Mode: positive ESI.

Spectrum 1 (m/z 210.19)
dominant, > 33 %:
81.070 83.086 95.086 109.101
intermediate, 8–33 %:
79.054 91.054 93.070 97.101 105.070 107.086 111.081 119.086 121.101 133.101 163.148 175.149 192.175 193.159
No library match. Formula: undetermined. tR 9.3 min.

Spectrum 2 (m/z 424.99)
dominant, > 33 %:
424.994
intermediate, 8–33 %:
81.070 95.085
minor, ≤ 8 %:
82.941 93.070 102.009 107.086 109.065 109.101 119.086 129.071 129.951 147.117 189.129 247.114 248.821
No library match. Formula: undetermined. Low-mass fragments fit 147.117 C11H15+, 119.086 C9H11+, 109.101 C8H13+, 109.065 C7H9O+, 107.086 C8H11+, 95.085 C7H11+, 93.070 C7H9+, 81.070 C6H9+. tR 11.1 min.

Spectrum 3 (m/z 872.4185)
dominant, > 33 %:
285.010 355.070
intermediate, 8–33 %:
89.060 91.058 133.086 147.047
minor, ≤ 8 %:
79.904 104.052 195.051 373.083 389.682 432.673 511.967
Reads as siloxane background ion. (p = 0.95). tR 11.2 min.

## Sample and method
Source given for the study: environmental samples
Acquired on: Q Exactive
Study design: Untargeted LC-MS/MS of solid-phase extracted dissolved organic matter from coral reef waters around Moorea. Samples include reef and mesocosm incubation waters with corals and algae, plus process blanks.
Setting: coral reef, Moorea
Extract: solid-phase extraction (PPL)
Material: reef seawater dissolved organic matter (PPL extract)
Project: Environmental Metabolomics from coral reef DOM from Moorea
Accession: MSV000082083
